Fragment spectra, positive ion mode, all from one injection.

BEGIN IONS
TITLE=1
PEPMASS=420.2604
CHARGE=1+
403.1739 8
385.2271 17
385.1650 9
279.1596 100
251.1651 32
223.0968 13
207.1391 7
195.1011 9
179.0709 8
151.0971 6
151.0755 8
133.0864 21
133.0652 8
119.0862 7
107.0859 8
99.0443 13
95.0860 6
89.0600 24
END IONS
Fragments with one fitting formula: 133.0864 C6H13O3+, 99.0443 C5H7O2+, 89.0600 C4H9O2+. Often a marker: 133.0864 (polyethylene glycol unit), 89.0600 (polyethylene glycol unit); isomers are possible. Retention 7.5 min.

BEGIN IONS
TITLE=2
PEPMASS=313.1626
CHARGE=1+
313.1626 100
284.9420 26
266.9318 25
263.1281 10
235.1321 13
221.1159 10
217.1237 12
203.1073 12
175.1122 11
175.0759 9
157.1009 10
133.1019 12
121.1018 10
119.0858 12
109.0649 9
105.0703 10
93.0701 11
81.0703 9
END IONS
Fragments with one fitting formula: 133.1019 C10H13+, 119.0858 C9H11+, 93.0701 C7H9+. Retention 7.5 min.

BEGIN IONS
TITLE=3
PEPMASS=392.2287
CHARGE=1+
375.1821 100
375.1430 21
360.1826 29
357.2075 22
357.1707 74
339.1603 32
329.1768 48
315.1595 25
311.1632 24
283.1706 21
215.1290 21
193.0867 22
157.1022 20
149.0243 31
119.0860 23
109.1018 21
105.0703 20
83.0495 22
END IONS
Fragments with one fitting formula: 119.0860 C9H11+, 109.1018 C8H13+, 83.0495 C5H7O+. Retention 7.6 min.

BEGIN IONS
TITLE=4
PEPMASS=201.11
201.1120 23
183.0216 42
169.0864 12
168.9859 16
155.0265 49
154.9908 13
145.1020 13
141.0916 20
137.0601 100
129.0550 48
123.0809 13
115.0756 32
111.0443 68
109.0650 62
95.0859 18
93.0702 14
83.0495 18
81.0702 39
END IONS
Fragments with one fitting formula: 129.0550 C6H9O3+. Retention 7.6 min.

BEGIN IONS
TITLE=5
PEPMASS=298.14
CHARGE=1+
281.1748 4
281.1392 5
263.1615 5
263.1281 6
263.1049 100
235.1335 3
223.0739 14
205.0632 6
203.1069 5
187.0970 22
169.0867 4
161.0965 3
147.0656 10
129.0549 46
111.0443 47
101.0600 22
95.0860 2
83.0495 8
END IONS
Fragments with one fitting formula: 129.0549 C6H9O3+, 111.0443 C6H7O2+, 101.0600 C5H9O2+. Retention 7.6 min.

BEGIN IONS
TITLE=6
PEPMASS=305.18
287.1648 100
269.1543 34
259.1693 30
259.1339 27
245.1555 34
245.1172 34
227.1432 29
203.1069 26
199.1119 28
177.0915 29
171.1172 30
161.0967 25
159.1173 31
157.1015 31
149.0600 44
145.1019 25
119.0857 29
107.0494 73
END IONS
Fragments with one fitting formula: 171.1172 C13H15+, 159.1173 C12H15+, 157.1015 C12H13+. Retention 7.6 min.

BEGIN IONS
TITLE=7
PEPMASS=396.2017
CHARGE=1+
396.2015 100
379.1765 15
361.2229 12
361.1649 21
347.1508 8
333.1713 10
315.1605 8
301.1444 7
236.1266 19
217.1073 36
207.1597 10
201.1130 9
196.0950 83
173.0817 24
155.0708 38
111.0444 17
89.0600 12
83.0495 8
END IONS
Fragments with one fitting formula: 155.0708 C8H11O3+, 111.0444 C6H7O2+, 89.0600 C4H9O2+. Retention 7.6 min.

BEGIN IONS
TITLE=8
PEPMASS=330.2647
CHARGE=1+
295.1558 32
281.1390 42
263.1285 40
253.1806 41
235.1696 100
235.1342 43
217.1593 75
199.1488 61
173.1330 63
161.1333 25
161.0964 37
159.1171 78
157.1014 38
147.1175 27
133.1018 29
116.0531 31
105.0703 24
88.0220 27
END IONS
Fragments with one fitting formula: 105.0703 C8H9+. Retention 7.6 min.

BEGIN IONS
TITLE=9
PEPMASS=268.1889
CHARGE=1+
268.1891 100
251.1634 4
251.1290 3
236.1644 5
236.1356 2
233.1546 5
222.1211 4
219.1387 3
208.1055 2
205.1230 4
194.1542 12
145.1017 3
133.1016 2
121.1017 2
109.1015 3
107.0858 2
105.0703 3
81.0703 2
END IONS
Not annotated. Retention 7.7 min.

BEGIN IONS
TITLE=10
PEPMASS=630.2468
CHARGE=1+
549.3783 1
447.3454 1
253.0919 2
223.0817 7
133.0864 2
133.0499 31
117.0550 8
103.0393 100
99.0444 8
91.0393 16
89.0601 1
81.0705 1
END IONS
Fragments with one fitting formula: 133.0499 C5H9O4+, 103.0393 C4H7O3+, 91.0393 C3H7O3+. Retention 7.7 min.

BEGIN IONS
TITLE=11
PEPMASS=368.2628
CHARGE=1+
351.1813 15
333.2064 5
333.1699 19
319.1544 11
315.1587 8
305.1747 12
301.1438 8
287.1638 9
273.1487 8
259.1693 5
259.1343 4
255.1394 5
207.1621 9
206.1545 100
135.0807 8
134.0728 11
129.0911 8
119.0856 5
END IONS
Fragments with one fitting formula: 135.0807 C9H11O+, 129.0911 C7H13O2+. Retention 7.7 min.

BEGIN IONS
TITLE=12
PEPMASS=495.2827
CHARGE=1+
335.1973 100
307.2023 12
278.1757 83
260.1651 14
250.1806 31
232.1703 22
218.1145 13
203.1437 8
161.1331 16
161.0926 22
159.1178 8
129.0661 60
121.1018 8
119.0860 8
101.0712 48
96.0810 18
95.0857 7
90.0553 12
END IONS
Fragments with one fitting formula: 161.0926 C6H13N2O3+, 129.0661 C5H9N2O2+, 101.0712 C4H9N2O+. Retention 7.7 min.

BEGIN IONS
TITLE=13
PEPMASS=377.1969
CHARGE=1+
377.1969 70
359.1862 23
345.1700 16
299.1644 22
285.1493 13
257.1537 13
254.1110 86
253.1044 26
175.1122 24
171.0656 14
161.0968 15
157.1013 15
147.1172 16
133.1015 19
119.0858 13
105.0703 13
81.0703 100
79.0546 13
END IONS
Fragments with one fitting formula: 147.1172 C11H15+, 133.1015 C10H13+, 81.0703 C6H9+. Retention 7.7 min.

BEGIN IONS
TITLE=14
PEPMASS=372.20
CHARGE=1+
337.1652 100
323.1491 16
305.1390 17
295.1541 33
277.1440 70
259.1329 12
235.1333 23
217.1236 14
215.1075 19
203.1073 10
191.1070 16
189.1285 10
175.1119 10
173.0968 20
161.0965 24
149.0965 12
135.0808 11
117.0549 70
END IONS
Fragments with one fitting formula: 149.0965 C10H13O+, 135.0808 C9H11O+, 117.0549 C5H9O3+. Retention 7.8 min.

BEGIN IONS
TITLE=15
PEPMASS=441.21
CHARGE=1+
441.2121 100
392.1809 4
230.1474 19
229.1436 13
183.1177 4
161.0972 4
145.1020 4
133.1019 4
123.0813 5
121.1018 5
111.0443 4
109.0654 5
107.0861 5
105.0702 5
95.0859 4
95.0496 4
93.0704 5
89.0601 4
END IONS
Fragments with one fitting formula: 123.0813 C8H11O+, 121.1018 C9H13+, 109.0654 C7H9O+. Retention 7.8 min.

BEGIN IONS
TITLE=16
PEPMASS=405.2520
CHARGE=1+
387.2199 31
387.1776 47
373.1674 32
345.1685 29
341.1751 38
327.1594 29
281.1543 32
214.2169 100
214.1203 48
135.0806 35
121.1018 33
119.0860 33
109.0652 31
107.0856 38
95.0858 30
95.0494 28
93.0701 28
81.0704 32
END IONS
Fragments with one fitting formula: 135.0806 C9H11O+, 119.0860 C9H11+, 107.0856 C8H11+. Retention 7.8 min.

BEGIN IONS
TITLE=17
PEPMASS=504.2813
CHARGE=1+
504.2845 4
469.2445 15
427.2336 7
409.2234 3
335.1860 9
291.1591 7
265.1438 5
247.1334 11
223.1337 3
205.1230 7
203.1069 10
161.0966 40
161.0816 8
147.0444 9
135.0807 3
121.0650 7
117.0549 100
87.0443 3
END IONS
Fragments with one fitting formula: 161.0816 C7H13O4+, 121.0650 C8H9O+, 117.0549 C5H9O3+. Retention 7.8 min.

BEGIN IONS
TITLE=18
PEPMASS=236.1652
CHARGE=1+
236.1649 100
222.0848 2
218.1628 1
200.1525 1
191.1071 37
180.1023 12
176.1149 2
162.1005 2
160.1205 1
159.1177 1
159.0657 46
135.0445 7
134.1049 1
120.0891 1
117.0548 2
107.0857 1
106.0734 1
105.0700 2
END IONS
Unassigned. Retention 7.9 min.

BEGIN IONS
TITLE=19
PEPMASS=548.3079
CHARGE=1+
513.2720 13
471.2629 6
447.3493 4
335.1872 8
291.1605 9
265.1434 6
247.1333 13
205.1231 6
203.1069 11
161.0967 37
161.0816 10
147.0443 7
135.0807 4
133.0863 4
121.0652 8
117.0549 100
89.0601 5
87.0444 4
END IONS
Fragments with one fitting formula: 161.0816 C7H13O4+, 121.0652 C8H9O+, 117.0549 C5H9O3+. Retention 7.9 min.

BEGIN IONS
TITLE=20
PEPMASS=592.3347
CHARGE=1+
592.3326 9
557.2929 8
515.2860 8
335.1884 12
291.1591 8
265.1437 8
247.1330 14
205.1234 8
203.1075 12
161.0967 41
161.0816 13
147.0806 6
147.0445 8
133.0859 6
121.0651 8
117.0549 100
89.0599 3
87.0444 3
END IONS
Fragments with one fitting formula: 161.0816 C7H13O4+, 121.0651 C8H9O+, 117.0549 C5H9O3+. Retention 8.0 min.

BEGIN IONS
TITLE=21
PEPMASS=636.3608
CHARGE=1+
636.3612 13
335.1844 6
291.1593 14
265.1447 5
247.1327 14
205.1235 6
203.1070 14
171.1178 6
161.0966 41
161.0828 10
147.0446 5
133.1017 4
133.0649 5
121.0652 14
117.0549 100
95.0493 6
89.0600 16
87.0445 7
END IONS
Fragments with one fitting formula: 121.0652 C8H9O+, 117.0549 C5H9O3+, 89.0600 C4H9O2+. Often a marker: 89.0600 (polyethylene glycol unit); isomers are possible. Retention 8.0 min.

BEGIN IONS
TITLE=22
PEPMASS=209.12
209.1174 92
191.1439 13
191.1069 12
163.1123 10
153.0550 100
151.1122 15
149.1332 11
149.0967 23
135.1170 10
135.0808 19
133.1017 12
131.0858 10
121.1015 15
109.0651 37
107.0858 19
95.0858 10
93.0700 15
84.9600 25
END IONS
Fragments with one fitting formula: 133.1017 C10H13+. Retention 8.0 min.

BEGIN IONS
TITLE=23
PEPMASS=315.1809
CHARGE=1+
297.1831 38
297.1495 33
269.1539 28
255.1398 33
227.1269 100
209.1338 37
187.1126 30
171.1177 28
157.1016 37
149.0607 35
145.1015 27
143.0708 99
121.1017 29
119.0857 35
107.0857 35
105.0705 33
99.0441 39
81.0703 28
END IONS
Fragments with one fitting formula: 143.0708 C7H11O3+, 119.0857 C9H11+, 99.0441 C5H7O2+. Retention 8.0 min.

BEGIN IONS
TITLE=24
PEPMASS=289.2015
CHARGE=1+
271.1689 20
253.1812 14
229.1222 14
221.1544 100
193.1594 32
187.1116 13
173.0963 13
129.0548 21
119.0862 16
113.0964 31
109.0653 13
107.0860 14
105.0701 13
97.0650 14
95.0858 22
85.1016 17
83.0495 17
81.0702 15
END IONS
Fragments with one fitting formula: 129.0548 C6H9O3+, 113.0964 C7H13O+, 95.0858 C7H11+. Retention 8.0 min.

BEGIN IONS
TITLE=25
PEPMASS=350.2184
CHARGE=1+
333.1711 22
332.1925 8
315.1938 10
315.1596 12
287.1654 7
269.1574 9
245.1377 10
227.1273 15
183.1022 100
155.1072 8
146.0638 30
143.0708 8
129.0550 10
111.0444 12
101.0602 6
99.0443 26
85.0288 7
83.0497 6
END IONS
Fragments with one fitting formula: 129.0550 C6H9O3+, 111.0444 C6H7O2+, 99.0443 C5H7O2+. Retention 8.0 min.

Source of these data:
Source given for the study: environmental samples
MS platform: Q Exactive
Preparation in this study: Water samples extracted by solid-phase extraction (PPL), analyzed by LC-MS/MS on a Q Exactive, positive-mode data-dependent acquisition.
Setting: coral reef, Moorea
Extract: solid-phase extraction (PPL)
Material: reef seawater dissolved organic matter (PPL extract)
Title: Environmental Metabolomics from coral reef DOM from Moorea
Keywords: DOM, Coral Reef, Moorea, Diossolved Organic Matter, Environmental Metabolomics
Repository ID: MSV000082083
